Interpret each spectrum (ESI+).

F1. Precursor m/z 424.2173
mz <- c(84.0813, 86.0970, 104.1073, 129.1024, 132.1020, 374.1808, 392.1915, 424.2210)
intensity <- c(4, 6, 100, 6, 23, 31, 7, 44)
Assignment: Small ions: 132.1020 C6H14NO2+, 129.1024 C6H13N2O+, 104.1073 C5H14NO+, 86.0970 C5H12N+. Formula: undetermined. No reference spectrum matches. tR 1.7 min.

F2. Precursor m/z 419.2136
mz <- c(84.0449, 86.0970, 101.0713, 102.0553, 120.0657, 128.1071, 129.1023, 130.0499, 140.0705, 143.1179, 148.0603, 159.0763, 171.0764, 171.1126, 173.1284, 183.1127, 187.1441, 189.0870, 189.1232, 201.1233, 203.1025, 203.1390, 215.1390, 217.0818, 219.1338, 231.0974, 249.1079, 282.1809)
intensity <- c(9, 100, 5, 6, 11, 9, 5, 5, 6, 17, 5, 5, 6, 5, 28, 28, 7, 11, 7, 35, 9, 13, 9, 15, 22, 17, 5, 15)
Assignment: Ion C17H31N4O8+, likely [M+H]+ of C17H30N4O8; structure open. tR 2.1 min.
Assigned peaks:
- 282.1809: C14H24N3O3+
- 249.1079: C9H17N2O6+
- 231.0974: C9H15N2O5+
- 219.1338: C9H19N2O4+
- 217.0818: C8H13N2O5+
- 215.1390: C10H19N2O3+
- 203.1390: C9H19N2O3+
- 203.1025: C8H15N2O4+
- 201.1233: C9H17N2O3+
- 189.1232: C8H17N2O3+
- 189.0870: C7H13N2O4+
- 187.1441: C9H19N2O2+
- 183.1127: C9H15N2O2+
- 173.1284: C8H17N2O2+
- 171.1126: C8H15N2O2+
- 171.0764: C7H11N2O3+
- 159.0763: C6H11N2O3+
- 148.0603: C5H10NO4+
- 143.1179: C7H15N2O+
- 140.0705: C7H10NO2+
- 130.0499: C5H8NO3+
- 129.1023: C6H13N2O+
- 128.1071: C7H14NO+
- 120.0657: C4H10NO3+
- 102.0553: C4H8NO2+
- 101.0713: C4H9N2O+
- 86.0970: C5H12N+
- 84.0449: C4H6NO+

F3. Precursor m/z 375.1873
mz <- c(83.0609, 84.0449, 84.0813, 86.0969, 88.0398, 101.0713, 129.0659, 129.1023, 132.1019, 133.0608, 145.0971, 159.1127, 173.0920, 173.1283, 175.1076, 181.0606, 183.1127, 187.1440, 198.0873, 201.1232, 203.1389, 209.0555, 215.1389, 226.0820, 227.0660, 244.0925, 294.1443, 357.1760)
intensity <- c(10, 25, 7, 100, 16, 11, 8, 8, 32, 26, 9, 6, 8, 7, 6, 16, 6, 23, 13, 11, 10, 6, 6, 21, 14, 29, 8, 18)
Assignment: Tentatively Asp-Gln-Ile, CCC(C)C(NC(=O)C(CCC(N)=O)NC(=O)C(N)CC(=O)O)C(=O)O or a related isomer (C15H26N4O7, [M+H]+). tR 2.1 min.
Assigned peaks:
- 357.1760: C15H25N4O6+ (loss of H2O)
- 294.1443: C14H20N3O4+ (loss of CH7NO3)
- 244.0925: C9H14N3O5+
- 227.0660: C9H11N2O5+
- 226.0820: C9H12N3O4+
- 215.1389: C10H19N2O3+
- 203.1389: C9H19N2O3+
- 201.1232: C9H17N2O3+
- 198.0873: C8H12N3O3+
- 187.1440: C9H19N2O2+
- 183.1127: C9H15N2O2+
- 181.0606: C8H9N2O3+
- 175.1076: C7H15N2O3+
- 173.1283: C8H17N2O2+
- 173.0920: C7H13N2O3+
- 159.1127: C7H15N2O2+
- 133.0608: C4H9N2O3+
- 132.1019: C6H14NO2+
- 129.1023: C6H13N2O+
- 129.0659: C5H9N2O2+
- 101.0713: C4H9N2O+
- 88.0398: C3H6NO2+
- 86.0969: C5H12N+
- 84.0813: C5H10N+
- 84.0449: C4H6NO+
- 83.0609: C4H7N2+

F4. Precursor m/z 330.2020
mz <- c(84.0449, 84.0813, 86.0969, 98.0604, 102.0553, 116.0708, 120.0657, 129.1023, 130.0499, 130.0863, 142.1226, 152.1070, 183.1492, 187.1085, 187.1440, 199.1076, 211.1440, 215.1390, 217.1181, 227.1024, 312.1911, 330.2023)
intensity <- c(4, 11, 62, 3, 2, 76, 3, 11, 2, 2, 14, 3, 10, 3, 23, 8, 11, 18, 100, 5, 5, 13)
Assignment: Tentatively Ile-Thr-Pro, CCC(C)C(N)C(=O)NC(C(=O)N1CCCC1C(=O)O)C(C)O or a related isomer (C15H27N3O5, [M+H]+). tR 2.2 min.
Structure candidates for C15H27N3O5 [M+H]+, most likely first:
- Ile-Thr-Pro, CCC(C)C(N)C(=O)NC(C(=O)N1CCCC1C(=O)O)C(C)O (0.25)
- Leu-Thr-Pro, CC(C)CC(N)C(=O)NC(C(=O)N1CCCC1C(=O)O)C(C)O (0.13)
- not listed (0.62)
Assigned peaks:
- 330.2023: C15H28N3O5+ precursor
- 312.1911: C15H26N3O4+ (loss of H2O)
- 227.1024: C10H15N2O4+
- 217.1181: C9H17N2O4+
- 215.1390: C10H19N2O3+
- 211.1440: C11H19N2O2+
- 199.1076: C9H15N2O3+
- 187.1440: C9H19N2O2+
- 183.1492: C10H19N2O+
- 142.1226: C8H16NO+
- 129.1023: C6H13N2O+
- 116.0708: C5H10NO2+
- 86.0969: C5H12N+
- 84.0813: C5H10N+
- 84.0449: C4H6NO+

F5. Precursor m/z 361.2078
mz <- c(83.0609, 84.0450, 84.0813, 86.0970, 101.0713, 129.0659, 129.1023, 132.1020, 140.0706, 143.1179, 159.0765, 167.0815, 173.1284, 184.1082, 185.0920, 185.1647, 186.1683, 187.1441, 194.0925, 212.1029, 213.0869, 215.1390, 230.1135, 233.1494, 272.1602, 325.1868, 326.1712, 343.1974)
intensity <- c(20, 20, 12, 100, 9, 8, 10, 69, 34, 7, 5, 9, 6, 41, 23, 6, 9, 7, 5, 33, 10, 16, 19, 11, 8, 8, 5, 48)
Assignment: Ion C15H29N4O6+, likely [M+H]+ of C15H28N4O6; structure open. A better scan would help confirm this. tR 2.2 min.
Assigned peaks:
- 343.1974: C15H27N4O5+ (loss of H2O)
- 326.1712: C15H24N3O5+ (loss of H2O + NH3)
- 325.1868: C15H25N4O4+ (loss of 2 H2O)
- 272.1602: C12H22N3O4+ (loss of C3H7NO2)
- 233.1494: C10H21N2O4+
- 230.1135: C9H16N3O4+
- 215.1390: C10H19N2O3+
- 213.0869: C9H13N2O4+
- 212.1029: C9H14N3O3+
- 194.0925: C9H12N3O2+
- 187.1441: C9H19N2O2+
- 185.1647: C10H21N2O+
- 185.0920: C8H13N2O3+
- 184.1082: C8H14N3O2+
- 173.1284: C8H17N2O2+
- 167.0815: C8H11N2O2+
- 159.0765: C6H11N2O3+
- 143.1179: C7H15N2O+
- 140.0706: C7H10NO2+
- 132.1020: C6H14NO2+
- 129.1023: C6H13N2O+
- 129.0659: C5H9N2O2+
- 101.0713: C4H9N2O+
- 86.0970: C5H12N+
- 84.0813: C5H10N+
- 84.0450: C4H6NO+
- 83.0609: C4H7N2+

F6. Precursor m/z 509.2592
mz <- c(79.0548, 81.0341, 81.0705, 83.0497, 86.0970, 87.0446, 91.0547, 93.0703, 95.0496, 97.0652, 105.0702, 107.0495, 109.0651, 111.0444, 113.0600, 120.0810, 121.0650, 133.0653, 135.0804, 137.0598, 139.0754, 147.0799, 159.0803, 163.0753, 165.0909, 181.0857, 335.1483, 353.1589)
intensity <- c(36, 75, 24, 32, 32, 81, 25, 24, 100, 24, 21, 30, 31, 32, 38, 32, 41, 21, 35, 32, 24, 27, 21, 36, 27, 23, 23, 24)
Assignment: Small ions: 135.0804 C9H11O+, 121.0650 C8H9O+, 120.0810 C8H10N+, 113.0600 C6H9O2+, 111.0444 C6H7O2+, 109.0651 C7H9O+, 107.0495 C7H7O+, 105.0702 C8H9+, 97.0652 C6H9O+, 95.0496 C6H7O+, 93.0703 C7H9+, 91.0547 C7H7+, 87.0446 C4H7O2+, 86.0970 C5H12N+, 83.0497 C5H7O+, 81.0705 C6H9+, 81.0341 C5H5O+, 79.0548 C6H7+. Formula: undetermined. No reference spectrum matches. tR 2.3 min.

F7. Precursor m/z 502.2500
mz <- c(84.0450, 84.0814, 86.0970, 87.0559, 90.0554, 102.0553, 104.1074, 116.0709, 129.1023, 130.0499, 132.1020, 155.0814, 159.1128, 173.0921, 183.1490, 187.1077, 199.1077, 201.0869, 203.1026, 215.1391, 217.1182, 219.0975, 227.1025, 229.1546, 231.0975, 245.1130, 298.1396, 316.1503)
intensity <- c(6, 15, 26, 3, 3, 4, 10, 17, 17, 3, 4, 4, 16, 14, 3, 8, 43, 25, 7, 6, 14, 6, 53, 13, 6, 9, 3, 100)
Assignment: Best ion formula, uncertain: C21H36N5O9+. tR 2.4 min.
Assigned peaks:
- 316.1503: C13H22N3O6+
- 245.1130: C10H17N2O5+
- 231.0975: C9H15N2O5+
- 229.1546: C11H21N2O3+
- 227.1025: C10H15N2O4+
- 219.0975: C8H15N2O5+
- 217.1182: C9H17N2O4+
- 215.1391: C10H19N2O3+
- 203.1026: C8H15N2O4+
- 201.0869: C8H13N2O4+
- 199.1077: C9H15N2O3+
- 187.1077: C8H15N2O3+
- 173.0921: C7H13N2O3+
- 159.1128: C7H15N2O2+
- 132.1020: C6H14NO2+
- 129.1023: C6H13N2O+
- 116.0709: C5H10NO2+
- 104.1074: C5H14NO+
- 102.0553: C4H8NO2+
- 86.0970: C5H12N+
- 84.0814: C5H10N+
- 84.0450: C4H6NO+

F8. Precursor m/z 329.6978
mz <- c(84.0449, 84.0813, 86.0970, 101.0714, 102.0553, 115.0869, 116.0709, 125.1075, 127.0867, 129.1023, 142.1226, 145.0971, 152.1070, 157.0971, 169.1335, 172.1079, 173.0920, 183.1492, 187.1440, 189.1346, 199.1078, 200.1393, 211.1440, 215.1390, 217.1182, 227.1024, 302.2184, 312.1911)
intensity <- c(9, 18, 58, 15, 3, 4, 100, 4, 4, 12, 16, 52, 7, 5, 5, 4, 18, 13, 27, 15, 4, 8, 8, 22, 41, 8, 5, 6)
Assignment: Small ions: 129.1023 C6H13N2O+, 116.0709 C5H10NO2+, 101.0714 C4H9N2O+, 86.0970 C5H12N+, 84.0813 C5H10N+, 84.0449 C4H6NO+. Formula: undetermined. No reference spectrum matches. tR 2.5 min.

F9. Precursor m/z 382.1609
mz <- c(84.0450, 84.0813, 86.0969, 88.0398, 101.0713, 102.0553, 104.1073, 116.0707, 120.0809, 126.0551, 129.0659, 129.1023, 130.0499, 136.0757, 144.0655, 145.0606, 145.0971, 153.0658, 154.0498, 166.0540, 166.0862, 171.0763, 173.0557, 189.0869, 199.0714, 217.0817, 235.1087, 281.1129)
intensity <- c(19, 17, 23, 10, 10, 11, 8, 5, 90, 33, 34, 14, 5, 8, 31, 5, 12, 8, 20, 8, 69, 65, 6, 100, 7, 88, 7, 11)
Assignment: [M+H]+ of C17H23N3O7; probably Ser-Glu-Phe, NC(CO)C(=O)NC(CCC(=O)O)C(=O)NC(Cc1ccccc1)C(=O)O or a near isomer. tR 2.9 min.
Structure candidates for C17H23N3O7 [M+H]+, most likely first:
- Ser-Glu-Phe, NC(CO)C(=O)NC(CCC(=O)O)C(=O)NC(Cc1ccccc1)C(=O)O (0.73)
- not listed (0.27)
Assigned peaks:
- 281.1129: C13H17N2O5+
- 235.1087: C12H15N2O3+
- 217.0817: C8H13N2O5+
- 199.0714: C8H11N2O4+
- 189.0869: C7H13N2O4+
- 173.0557: C6H9N2O4+
- 171.0763: C7H11N2O3+
- 166.0862: C9H12NO2+
- 154.0498: C7H8NO3+
- 153.0658: C7H9N2O2+
- 145.0606: C5H9N2O3+
- 144.0655: C6H10NO3+
- 136.0757: C8H10NO+
- 130.0499: C5H8NO3+
- 129.1023: C6H13N2O+
- 129.0659: C5H9N2O2+
- 126.0551: C6H8NO2+
- 120.0809: C8H10N+
- 116.0707: C5H10NO2+
- 104.1073: C5H14NO+
- 102.0553: C4H8NO2+
- 101.0713: C4H9N2O+
- 88.0398: C3H6NO2+
- 86.0969: C5H12N+
- 84.0813: C5H10N+
- 84.0450: C4H6NO+

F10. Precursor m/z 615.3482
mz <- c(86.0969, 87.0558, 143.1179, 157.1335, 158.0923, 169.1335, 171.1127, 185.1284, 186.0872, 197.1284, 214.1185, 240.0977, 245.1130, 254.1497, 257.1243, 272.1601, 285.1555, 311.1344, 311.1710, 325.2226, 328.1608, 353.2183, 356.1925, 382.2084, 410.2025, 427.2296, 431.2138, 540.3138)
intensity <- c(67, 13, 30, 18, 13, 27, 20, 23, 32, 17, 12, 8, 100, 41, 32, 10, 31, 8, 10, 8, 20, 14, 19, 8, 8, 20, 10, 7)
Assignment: Small ions: 171.1127 C8H15N2O2+, 169.1335 C9H17N2O+, 158.0923 C6H12N3O2+, 157.1335 C8H17N2O+, 143.1179 C7H15N2O+, 87.0558 C3H7N2O+, 86.0969 C5H12N+. Formula: undetermined. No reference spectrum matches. tR 3.2 min.

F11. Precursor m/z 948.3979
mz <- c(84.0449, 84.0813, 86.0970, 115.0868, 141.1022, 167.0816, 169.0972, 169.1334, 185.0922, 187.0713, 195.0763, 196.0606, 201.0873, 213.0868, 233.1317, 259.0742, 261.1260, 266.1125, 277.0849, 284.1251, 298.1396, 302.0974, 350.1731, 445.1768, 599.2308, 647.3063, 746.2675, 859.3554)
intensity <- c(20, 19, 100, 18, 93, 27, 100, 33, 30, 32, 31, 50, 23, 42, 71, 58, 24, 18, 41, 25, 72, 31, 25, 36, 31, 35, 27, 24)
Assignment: Small ions: 169.1334 C9H17N2O+, 169.0972 C8H13N2O2+, 167.0816 C8H11N2O2+, 141.1022 C7H13N2O+, 115.0868 C5H11N2O+, 86.0970 C5H12N+, 84.0813 C5H10N+, 84.0449 C4H6NO+. Formula: undetermined. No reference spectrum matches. tR 3.6 min.

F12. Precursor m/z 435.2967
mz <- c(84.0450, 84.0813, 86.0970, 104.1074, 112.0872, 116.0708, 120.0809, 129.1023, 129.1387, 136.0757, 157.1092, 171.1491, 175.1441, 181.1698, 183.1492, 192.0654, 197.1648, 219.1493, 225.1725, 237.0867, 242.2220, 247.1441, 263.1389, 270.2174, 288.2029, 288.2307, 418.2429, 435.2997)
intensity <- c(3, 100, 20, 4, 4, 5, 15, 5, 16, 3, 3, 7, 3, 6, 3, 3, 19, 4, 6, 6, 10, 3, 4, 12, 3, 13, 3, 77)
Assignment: Small ions: 171.1491 C9H19N2O+, 129.1387 C7H17N2+, 129.1023 C6H13N2O+, 120.0809 C8H10N+, 86.0970 C5H12N+, 84.0813 C5H10N+. Ranked ion formulas (unconfirmed): C23H39N4O4+ (score 0.19, explains 95%). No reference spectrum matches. tR 3.8 min.

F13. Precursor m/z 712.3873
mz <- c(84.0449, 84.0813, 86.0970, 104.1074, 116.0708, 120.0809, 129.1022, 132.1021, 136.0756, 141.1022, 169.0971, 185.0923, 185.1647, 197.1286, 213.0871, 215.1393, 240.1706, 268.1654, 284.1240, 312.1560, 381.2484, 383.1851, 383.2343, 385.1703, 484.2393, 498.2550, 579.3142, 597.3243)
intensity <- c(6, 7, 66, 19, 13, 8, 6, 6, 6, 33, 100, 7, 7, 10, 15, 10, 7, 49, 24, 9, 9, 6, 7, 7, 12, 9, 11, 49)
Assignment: Best ion formula, uncertain: C32H54N7O11+. Another ion of the same compound would help confirm this. tR 3.9 min.
Assigned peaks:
- 597.3243: C27H45N6O9+
- 579.3142: C27H43N6O8+
- 498.2550: C22H36N5O8+
- 484.2393: C21H34N5O8+
- 383.2343: C23H31N2O3+
- 383.1851: C23H27O5+
- 381.2484: C18H37O8+
- 284.1240: C12H18N3O5+
- 268.1654: C13H22N3O3+
- 240.1706: C12H22N3O2+
- 215.1393: C10H19N2O3+
- 213.0871: C9H13N2O4+
- 197.1286: C10H17N2O2+
- 185.1647: C10H21N2O+
- 185.0923: C8H13N2O3+
- 169.0971: C8H13N2O2+
- 141.1022: C7H13N2O+
- 136.0756: C8H10NO+
- 132.1021: C6H14NO2+
- 129.1022: C6H13N2O+
- 120.0809: C8H10N+
- 116.0708: C5H10NO2+
- 104.1074: C5H14NO+
- 86.0970: C5H12N+
- 84.0813: C5H10N+
- 84.0449: C4H6NO+

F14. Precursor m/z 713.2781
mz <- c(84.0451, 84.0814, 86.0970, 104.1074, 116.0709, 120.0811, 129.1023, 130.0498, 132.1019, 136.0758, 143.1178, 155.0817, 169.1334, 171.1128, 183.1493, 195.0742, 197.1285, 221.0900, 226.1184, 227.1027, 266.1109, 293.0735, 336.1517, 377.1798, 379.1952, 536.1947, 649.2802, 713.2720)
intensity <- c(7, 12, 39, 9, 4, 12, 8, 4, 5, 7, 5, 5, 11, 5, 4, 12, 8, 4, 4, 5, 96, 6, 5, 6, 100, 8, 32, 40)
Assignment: Small ions: 169.1334 C9H17N2O+, 136.0758 C8H10NO+, 129.1023 C6H13N2O+, 120.0811 C8H10N+, 104.1074 C5H14NO+, 86.0970 C5H12N+, 84.0814 C5H10N+. Formula: undetermined. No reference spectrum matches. tR 4.2 min.

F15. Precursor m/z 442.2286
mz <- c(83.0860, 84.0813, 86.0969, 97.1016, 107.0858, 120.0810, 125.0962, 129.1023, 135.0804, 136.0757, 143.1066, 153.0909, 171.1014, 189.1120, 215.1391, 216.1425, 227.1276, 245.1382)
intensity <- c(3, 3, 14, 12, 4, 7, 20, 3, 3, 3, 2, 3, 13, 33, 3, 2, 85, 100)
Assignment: Tentatively the lipid MGMG 9:1;O2 (C18H32O11, [M+NH4]+). tR 4.4 min.
Assigned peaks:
- 245.1382: C12H21O5+
- 227.1276: C12H19O4+
- 189.1120: C9H17O4+
- 171.1014: C9H15O3+
- 125.0962: C8H13O+
- 97.1016: C7H13+

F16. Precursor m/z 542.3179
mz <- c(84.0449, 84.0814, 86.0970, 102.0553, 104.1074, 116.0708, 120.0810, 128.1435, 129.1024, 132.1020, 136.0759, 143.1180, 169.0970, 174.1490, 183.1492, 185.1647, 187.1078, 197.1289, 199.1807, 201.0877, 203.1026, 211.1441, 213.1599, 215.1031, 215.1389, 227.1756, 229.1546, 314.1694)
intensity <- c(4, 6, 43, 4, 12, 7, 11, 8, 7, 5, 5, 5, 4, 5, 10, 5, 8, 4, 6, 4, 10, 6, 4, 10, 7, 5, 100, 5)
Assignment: Ion C25H44N5O8+, likely [M+H]+ of C25H43N5O8; structure open. tR 4.6 min.
Assigned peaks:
- 229.1546: C11H21N2O3+
- 227.1756: C12H23N2O2+
- 215.1389: C10H19N2O3+
- 215.1031: C9H15N2O4+
- 213.1599: C11H21N2O2+
- 211.1441: C11H19N2O2+
- 203.1026: C8H15N2O4+
- 199.1807: C11H23N2O+
- 197.1289: C10H17N2O2+
- 187.1078: C8H15N2O3+
- 185.1647: C10H21N2O+
- 183.1492: C10H19N2O+
- 174.1490: C9H20NO2+
- 169.0970: C8H13N2O2+
- 143.1180: C7H15N2O+
- 136.0759: C8H10NO+
- 132.1020: C6H14NO2+
- 129.1024: C6H13N2O+
- 128.1435: C8H18N+
- 120.0810: C8H10N+
- 116.0708: C5H10NO2+
- 104.1074: C5H14NO+
- 86.0970: C5H12N+
- 84.0814: C5H10N+
- 84.0449: C4H6NO+

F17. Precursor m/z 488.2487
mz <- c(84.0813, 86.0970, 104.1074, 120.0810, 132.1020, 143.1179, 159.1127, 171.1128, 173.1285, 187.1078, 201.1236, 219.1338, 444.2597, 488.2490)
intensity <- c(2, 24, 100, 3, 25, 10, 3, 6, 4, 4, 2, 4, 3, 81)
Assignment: Small ions: 171.1128 C8H15N2O2+, 143.1179 C7H15N2O+, 132.1020 C6H14NO2+, 104.1074 C5H14NO+, 86.0970 C5H12N+. Formula: undetermined. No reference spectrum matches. tR 4.7 min.

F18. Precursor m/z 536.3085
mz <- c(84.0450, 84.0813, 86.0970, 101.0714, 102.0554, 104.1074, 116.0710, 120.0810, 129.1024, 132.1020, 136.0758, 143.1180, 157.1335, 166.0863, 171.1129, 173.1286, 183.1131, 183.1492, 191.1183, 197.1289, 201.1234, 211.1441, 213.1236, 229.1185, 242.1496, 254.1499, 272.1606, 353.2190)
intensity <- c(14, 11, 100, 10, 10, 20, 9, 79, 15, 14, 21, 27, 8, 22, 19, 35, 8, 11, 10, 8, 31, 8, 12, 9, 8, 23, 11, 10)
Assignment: Best ion formula, uncertain: C26H42N5O7+. The call may need more than this one scan. tR 4.7 min.
Structure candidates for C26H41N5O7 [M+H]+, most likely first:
- CCC(C)C(N)C(=O)NC(CCC(=O)O)C(=O)NC(CCCCN)C(=O)NC(Cc1ccccc1)C(=O)O (in silico) (0.11)
- not listed (0.89)
Assigned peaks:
- 353.2190: C17H29N4O4+
- 272.1606: C12H22N3O4+
- 254.1499: C12H20N3O3+
- 242.1496: C11H20N3O3+
- 229.1185: C10H17N2O4+
- 213.1236: C10H17N2O3+
- 211.1441: C11H19N2O2+
- 201.1234: C9H17N2O3+
- 197.1289: C10H17N2O2+
- 191.1183: C11H15N2O+
- 183.1492: C10H19N2O+
- 183.1131: C9H15N2O2+
- 173.1286: C8H17N2O2+
- 171.1129: C8H15N2O2+
- 166.0863: C9H12NO2+
- 157.1335: C8H17N2O+
- 143.1180: C7H15N2O+
- 136.0758: C8H10NO+
- 132.1020: C6H14NO2+
- 129.1024: C6H13N2O+
- 120.0810: C8H10N+
- 116.0710: C5H10NO2+
- 104.1074: C5H14NO+
- 102.0554: C4H8NO2+
- 101.0714: C4H9N2O+
- 86.0970: C5H12N+
- 84.0813: C5H10N+
- 84.0450: C4H6NO+

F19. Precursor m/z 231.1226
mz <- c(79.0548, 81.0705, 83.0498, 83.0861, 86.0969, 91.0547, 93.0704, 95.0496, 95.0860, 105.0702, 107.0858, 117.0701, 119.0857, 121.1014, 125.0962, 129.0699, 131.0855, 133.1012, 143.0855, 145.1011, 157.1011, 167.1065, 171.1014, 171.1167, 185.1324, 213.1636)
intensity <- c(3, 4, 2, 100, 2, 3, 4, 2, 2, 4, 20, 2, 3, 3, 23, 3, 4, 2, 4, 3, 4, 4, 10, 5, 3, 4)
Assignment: Ion C11H19O5+, likely [M+H]+ of C11H18O5; structure open. tR 4.9 min.
Assigned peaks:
- 171.1014: C9H15O3+ (loss of C2H4O2)
- 125.0962: C8H13O+
- 107.0858: C8H11+
- 83.0861: C6H11+

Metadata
Source given for the study: environmental samples
Acquired on: Q Exactive
This injection: extract: PPL solid-phase extraction; setting: sea foam; material: seawater dissolved organic matter
Study: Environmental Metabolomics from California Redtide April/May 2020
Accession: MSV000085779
